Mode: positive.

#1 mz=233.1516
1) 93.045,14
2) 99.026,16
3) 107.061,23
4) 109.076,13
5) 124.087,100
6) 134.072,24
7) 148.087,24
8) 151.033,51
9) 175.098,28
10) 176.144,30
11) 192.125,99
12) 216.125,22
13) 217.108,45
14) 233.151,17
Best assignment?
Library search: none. No confident formula. Losses from the precursor: NH3 to 216.125. By mass alone: 148.087 C8H10N3+, 134.072 C7H8N3+, 124.087 C6H10N3+. RT 8.2 min.

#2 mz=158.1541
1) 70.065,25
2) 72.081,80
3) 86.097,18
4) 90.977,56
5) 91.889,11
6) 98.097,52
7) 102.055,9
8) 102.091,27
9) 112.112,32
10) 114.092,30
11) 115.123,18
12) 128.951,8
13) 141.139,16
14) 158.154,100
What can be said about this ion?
Ion C9H20NO+, likely [M+H]+ of C9H19NO; structure open. Confidence 0.89. RT 5.8 min.
Peaks: 70.065 C4H8N+ (loss of C5H12O) | 72.081 C4H10N+ (loss of C5H10O) | 86.097 C5H12N+ (loss of C4H8O) | 98.097 C6H12N+ (loss of C3H8O) | 102.091 C5H12NO+ (loss of C4H8) | 112.112 C7H14N+ (loss of C2H6O) | 114.092 C6H12NO+ (loss of C3H8) | 158.154 precursor

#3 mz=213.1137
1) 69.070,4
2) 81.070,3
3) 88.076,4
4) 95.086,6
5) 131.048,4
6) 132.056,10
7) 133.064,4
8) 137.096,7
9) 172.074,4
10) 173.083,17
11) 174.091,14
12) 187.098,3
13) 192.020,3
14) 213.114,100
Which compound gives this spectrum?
Best ion formula, uncertain: C12H13N4+. Another ion of the same compound would help confirm this. Confidence 0.73. RT 8.2 min.
Peaks: 69.070 C5H9+ | 81.070 C6H9+ | 131.048 C7H5N3+• | 132.056 C7H6N3+ (loss of C5H7N) | 133.064 C7H7N3+• | 172.074 C9H8N4+• | 173.083 C9H9N4+ (loss of C3H4) | 174.091 C9H10N4+• | 187.098 C10H11N4+ (loss of C2H2) | 213.114 precursor

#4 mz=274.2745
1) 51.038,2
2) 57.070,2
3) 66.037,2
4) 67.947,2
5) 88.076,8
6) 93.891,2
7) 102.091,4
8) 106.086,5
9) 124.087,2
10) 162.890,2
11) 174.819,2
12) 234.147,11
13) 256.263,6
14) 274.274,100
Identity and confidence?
Composition C16H36NO2+; not identified further. RT 8.2 min.

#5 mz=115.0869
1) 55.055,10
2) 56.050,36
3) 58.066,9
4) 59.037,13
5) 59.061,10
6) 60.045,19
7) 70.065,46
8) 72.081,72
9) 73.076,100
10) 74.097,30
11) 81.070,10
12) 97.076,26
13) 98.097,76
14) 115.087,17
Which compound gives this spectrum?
Ion C5H11N2O+, likely [M+H]+ of C5H10N2O; structure open. Confidence 0.88. RT 7.2 min.
Peaks: 55.055 C4H7+ (loss of CH4N2O) | 56.050 C3H6N+ (loss of C2H5NO) | 58.066 C3H8N+ (loss of C2H3NO) | 59.061 C2H7N2+ (loss of C3H4O) | 60.045 C2H6NO+ (loss of C3H5N) | 70.065 C4H8N+ (loss of CH3NO) | 72.081 C4H10N+ (loss of HNCO) | 73.076 C3H9N2+ (loss of C2H2O) | 97.076 C5H9N2+ (loss of H2O) | 115.087 precursor

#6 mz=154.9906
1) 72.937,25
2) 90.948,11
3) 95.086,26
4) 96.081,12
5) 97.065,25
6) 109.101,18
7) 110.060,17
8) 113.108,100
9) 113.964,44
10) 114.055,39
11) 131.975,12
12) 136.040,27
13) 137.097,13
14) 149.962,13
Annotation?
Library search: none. No confident formula. RT 5.4 min.

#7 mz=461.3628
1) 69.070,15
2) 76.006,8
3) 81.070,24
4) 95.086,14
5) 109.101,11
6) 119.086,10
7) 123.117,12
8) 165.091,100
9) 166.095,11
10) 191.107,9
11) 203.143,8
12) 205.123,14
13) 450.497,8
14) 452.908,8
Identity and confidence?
[M+H]+ of C29H48O4; a weak lead is 13'-carboxy-alpha-tocopherol, Cc1c(C)c2c(c(C)c1O)CCC(C)(CCCC(C)CCCC(C)CCCC(C)C(=O)O)O2 or something close to it. Confidence 0.51. RT 5.4 min.
Peaks: 69.070 C5H9+ | 81.070 C6H9+ | 95.086 C7H11+ | 109.101 C8H13+ | 119.086 C9H11+ | 123.117 C9H15+ | 165.091 C10H13O2+ | 191.107 C12H15O2+ | 203.143 C14H19O+ | 205.123 C13H17O2+
Possible structures for C29H48O4 [M+H]+ (probability): 13'-carboxy-alpha-tocopherol, Cc1c(C)c2c(c(C)c1O)CCC(C)(CCCC(C)CCCC(C)CCCC(C)C(=O)O)O2 0.38 | Cc1c(C)c2c(c(C)c1O)CCC(C)(CCCC(C)CCCC(CCCC(C)C)C(=O)O)O2 (in silico) 0.03 | something else 0.59

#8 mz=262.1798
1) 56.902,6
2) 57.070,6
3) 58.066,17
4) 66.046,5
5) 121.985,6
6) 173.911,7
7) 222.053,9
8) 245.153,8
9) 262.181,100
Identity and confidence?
Composition C16H24NO2+; not identified further. A better scan would help confirm this. Confidence 0.92. RT 7.3 min.
Peaks: 57.070 C4H9+ | 58.066 C3H8N+ | 245.153 C16H21O2+ (loss of NH3) | 262.181 precursor
Possible structures for C16H25NO3 [M+H-H2O]+ (probability): Axomadol, COc1cccc(C2(O)CC(O)CCC2CN(C)C)c1 0.23 | something else 0.77

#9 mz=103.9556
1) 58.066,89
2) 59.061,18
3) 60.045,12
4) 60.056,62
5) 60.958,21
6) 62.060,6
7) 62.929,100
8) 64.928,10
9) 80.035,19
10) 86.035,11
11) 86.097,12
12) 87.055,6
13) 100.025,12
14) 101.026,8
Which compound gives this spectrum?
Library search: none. No confident formula. RT 8.4 min.

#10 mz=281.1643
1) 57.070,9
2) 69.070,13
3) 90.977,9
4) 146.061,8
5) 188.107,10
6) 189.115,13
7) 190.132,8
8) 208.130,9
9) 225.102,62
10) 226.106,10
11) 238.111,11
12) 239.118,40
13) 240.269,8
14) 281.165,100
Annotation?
Reads as metal adduct ion. Confidence 0.52. RT 7.3 min.

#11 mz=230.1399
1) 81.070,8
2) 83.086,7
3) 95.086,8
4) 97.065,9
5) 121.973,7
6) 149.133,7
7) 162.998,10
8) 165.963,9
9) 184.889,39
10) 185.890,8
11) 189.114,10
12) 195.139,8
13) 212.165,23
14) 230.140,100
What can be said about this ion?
Best ion formula, uncertain: C12H16N5+. This spectrum alone may not be enough to confirm it. RT 6.4 min.

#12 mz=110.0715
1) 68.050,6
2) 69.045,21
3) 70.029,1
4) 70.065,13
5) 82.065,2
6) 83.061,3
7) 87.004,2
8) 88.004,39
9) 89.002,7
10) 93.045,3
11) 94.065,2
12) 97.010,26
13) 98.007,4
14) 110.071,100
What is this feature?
Composition C5H8N3+; not identified further. RT 8.2 min.

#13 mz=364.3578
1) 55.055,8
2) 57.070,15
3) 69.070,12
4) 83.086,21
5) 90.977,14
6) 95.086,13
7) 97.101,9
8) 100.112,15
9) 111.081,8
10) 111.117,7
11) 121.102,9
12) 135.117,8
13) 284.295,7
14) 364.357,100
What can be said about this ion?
Best ion formula, uncertain: C24H46NO+. Confidence 0.84. RT 7.5 min.
Peaks: 55.055 C4H7+ | 57.070 C4H9+ | 69.070 C5H9+ | 83.086 C6H11+ | 95.086 C7H11+ | 97.101 C7H13+ | 100.112 C6H14N+ | 111.081 C7H11O+ | 111.117 C8H15+ | 121.102 C9H13+ | 135.117 C10H15+ | 284.295 C18H38NO+ (loss of C6H8) | 364.357 precursor

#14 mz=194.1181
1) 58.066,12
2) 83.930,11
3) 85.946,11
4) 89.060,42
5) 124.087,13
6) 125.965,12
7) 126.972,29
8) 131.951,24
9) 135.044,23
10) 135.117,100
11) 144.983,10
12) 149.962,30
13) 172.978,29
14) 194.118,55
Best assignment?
Best ion formula, uncertain: C11H16NO2+. A better scan would help confirm this. Confidence 0.78. RT 8.3 min.
Peaks: 58.066 C3H8N+ | 135.044 C8H7O2+ (loss of C3H9N) | 135.117 C10H15+ (loss of CHNO2) | 194.118 precursor
Possible structures (probability): (3-carboxyphenyl)methyl-trimethylazanium, C[N+](C)(C)Cc1cccc(C(=O)O)c1 as [M]+ 0.24 | (4-carboxyphenyl)methyl-trimethylazanium, C[N+](C)(C)Cc1ccc(C(=O)O)cc1 as [M]+ 0.13 | 1,3-Benzodioxolylbutanamine, CCC(N)Cc1ccc2c(c1)OCO2 as [M+H]+ 0.05 | something else 0.58

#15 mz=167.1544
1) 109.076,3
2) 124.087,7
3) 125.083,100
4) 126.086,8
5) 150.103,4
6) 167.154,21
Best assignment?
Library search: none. No confident formula. RT 7.5 min.

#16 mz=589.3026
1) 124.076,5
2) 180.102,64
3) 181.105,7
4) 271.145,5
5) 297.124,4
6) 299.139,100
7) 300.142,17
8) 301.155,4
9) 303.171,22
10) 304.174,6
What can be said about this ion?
[M+H]+ of C33H40N4O6; a weak lead is C=CC1=C(C)C(Cc2[nH]c(Cc3[nH]c(C=C4NC(=O)C(C)=C4CC)c(C)c3CCC(=O)O)c(CCC(=O)O)c2C)NC1=O or something close to it. Likely class: Tetrapyrroles and derivatives. Confidence 0.51. RT 5.7 min.
Peaks: 124.076 C7H10NO+ | 180.102 C10H14NO2+ | 271.145 C16H19N2O2+ | 299.139 C17H19N2O3+ | 303.171 C17H23N2O3+

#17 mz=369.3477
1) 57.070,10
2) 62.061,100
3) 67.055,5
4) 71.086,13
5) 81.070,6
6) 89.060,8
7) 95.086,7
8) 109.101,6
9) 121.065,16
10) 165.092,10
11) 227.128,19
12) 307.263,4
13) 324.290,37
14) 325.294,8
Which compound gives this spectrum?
Best ion formula, uncertain: C22H45N2O2+. Confidence 0.58. RT 5.9 min.
Peaks: 57.070 C4H9+ | 62.061 C2H8NO+ | 67.055 C5H7+ | 71.086 C5H11+ | 81.070 C6H9+ | 95.086 C7H11+ | 109.101 C8H13+ | 121.065 C8H9O+ | 165.092 C10H13O2+ | 324.290 C20H38NO2+ (loss of C2H7N)

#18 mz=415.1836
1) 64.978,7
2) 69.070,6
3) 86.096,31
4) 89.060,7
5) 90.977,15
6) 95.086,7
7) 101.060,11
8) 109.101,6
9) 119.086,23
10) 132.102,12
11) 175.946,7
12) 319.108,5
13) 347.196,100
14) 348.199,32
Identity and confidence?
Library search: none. No confident formula. By mass alone: 132.102 C6H14NO2+, 119.086 C9H11+, 109.101 C8H13+, 101.060 C5H9O2+, 95.086 C7H11+, 89.060 C4H9O2+, 86.096 C5H12N+, 69.070 C5H9+. Possible markers: 86.096 (leucine or isoleucine immonium). RT 6.3 min.

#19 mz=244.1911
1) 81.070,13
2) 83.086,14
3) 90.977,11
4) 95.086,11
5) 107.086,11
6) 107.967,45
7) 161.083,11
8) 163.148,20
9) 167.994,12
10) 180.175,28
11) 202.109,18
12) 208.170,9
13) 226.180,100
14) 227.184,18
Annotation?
Ion C13H26NO3+, likely [M+H]+ of C13H25NO3; structure open. Confidence 0.78. RT 8.2 min.
Peaks: 81.070 C6H9+ | 83.086 C6H11+ | 95.086 C7H11+ | 107.086 C8H11+ | 163.148 C12H19+ (loss of CH7NO3) | 180.175 C12H22N+ (loss of CH2O2 + H2O) | 208.170 C13H22NO+ (loss of 2 H2O) | 226.180 C13H24NO2+ (loss of H2O)
Possible structures for C13H25NO3 [M+H]+ (probability): CN(C)C(=O)CCCCCCCCCC(=O)O (in silico) 0.09 | N-Undecanoylglycine, CCCCCCCCCCC(=O)NCC(=O)O 0.04 | 12-formamidododecanoic acid, O=CNCCCCCCCCCCCC(=O)O 0.04 | 12-(methylamino)-12-oxododecanoic acid, CNC(=O)CCCCCCCCCCC(=O)O 0.03 | something else 0.80

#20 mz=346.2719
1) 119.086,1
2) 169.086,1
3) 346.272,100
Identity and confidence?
Likely the lipid NAE 18:2 (C20H37NO2, [M+Na]+). Another ion of the same compound would help confirm this. Confidence 0.77. RT 5.9 min.
Peaks: 119.086 C9H11+ | 346.272 precursor

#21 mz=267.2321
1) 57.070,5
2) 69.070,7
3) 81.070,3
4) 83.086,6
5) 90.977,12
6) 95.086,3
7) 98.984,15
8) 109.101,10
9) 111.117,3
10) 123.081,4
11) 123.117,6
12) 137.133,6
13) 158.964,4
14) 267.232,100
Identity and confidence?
Composition C17H31O2+; not identified further. A better scan would help confirm this. Confidence 0.91. RT 5.7 min.
Peaks: 57.070 C4H9+ | 69.070 C5H9+ | 81.070 C6H9+ | 83.086 C6H11+ | 95.086 C7H11+ | 109.101 C8H13+ | 111.117 C8H15+ | 123.081 C8H11O+ | 123.117 C9H15+ | 137.133 C10H17+ | 267.232 precursor

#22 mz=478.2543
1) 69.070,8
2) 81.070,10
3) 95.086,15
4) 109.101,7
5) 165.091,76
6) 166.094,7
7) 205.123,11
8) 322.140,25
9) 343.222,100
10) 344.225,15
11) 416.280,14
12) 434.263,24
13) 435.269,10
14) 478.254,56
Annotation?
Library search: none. No confident formula. By mass alone: 165.091 C10H13O2+, 109.101 C8H13+, 95.086 C7H11+, 81.070 C6H9+, 69.070 C5H9+. RT 5.6 min.

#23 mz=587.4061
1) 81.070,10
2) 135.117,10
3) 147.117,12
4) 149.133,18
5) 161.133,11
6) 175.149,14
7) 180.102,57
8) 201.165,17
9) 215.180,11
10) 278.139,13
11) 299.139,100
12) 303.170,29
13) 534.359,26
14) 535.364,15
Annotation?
Best ion formula, uncertain: C34H55N2O6+. Confidence 0.88. RT 5.7 min.
Peaks: 81.070 C6H9+ | 135.117 C10H15+ | 147.117 C11H15+ | 149.133 C11H17+ | 161.133 C12H17+ | 175.149 C13H19+ | 180.102 C10H14NO2+ | 201.165 C15H21+ | 215.180 C16H23+ | 278.139 C15H20NO4+ | 299.139 C17H19N2O3+ | 303.170 C17H23N2O3+ | 534.359 C34H48NO4+ (loss of 2 H2O + NH3)

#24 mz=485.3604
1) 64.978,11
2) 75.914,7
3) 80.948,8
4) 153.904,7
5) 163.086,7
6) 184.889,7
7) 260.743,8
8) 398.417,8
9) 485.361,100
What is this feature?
Composition C29H50NaO4+; not identified further. Another ion of the same compound would help confirm this. RT 6.9 min.

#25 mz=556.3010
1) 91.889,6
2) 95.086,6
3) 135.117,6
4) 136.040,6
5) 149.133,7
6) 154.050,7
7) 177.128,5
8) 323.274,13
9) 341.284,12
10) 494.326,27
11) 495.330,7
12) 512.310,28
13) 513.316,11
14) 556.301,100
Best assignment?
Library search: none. No confident formula. By mass alone: 154.050 C7H8NO3+, 149.133 C11H17+, 135.117 C10H15+, 95.086 C7H11+. RT 5.8 min.

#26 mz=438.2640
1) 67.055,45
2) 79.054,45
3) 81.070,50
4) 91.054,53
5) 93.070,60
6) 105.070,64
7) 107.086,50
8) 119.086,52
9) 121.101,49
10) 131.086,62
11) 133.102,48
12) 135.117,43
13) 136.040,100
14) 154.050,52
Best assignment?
Tentatively the lipid FA 20:5 amide of 5-aminosalicylic acid (C27H35NO4, [M+H]+). Confidence 0.70. RT 6.2 min.
Peaks: 67.055 C5H7+ | 79.054 C6H7+ | 81.070 C6H9+ | 91.054 C7H7+ | 93.070 C7H9+ | 105.070 C8H9+ | 107.086 C8H11+ | 119.086 C9H11+ | 121.101 C9H13+ | 131.086 C10H11+ | 133.102 C10H13+ | 135.117 C10H15+ | 136.040 C7H6NO2+ | 154.050 C7H8NO3+

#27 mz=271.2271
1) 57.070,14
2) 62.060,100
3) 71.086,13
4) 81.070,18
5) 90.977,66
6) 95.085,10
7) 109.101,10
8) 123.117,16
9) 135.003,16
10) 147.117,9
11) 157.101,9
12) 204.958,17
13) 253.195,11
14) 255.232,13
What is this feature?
Composition C16H31O3+; not identified further. A better scan would help confirm this. Much of the strong signal is not assigned to this ion. RT 5.5 min.

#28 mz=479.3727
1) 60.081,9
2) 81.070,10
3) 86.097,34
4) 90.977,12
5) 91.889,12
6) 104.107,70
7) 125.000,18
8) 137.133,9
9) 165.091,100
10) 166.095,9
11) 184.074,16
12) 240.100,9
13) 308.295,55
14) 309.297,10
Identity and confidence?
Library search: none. No confident formula. By mass alone: 165.091 C10H13O2+, 137.133 C10H17+, 104.107 C5H14NO+, 86.097 C5H12N+, 81.070 C6H9+, 60.081 C3H10N+. Possible markers: 104.107 (choline). RT 5.4 min.

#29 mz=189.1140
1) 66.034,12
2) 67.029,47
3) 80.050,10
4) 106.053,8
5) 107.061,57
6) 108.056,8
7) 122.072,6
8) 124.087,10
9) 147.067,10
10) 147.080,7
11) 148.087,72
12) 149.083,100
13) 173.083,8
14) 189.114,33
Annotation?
Best ion formula, uncertain: C10H13N4+. Confidence 0.69. RT 7.4 min.
Peaks: 66.034 C4H4N+ | 67.029 C3H3N2+ | 80.050 C5H6N+ | 107.061 C6H7N2+ (loss of C4H6N2) | 108.056 C5H6N3+ (loss of C5H7N) | 122.072 C6H8N3+ (loss of C4H5N) | 124.087 C6H10N3+ (loss of C4H3N) | 147.067 C7H7N4+ (loss of C3H6) | 148.087 C8H10N3+ (loss of C2H3N) | 149.083 C7H9N4+ (loss of C3H4) | 173.083 C9H9N4+ (loss of CH4) | 189.114 precursor

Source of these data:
Organism or sample type: Homo sapiens
Acquired on: Q Exactive
Preparation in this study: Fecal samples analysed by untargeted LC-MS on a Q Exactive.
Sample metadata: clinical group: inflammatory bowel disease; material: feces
Data set: IBD Stool Samples Metabolomics
MassIVE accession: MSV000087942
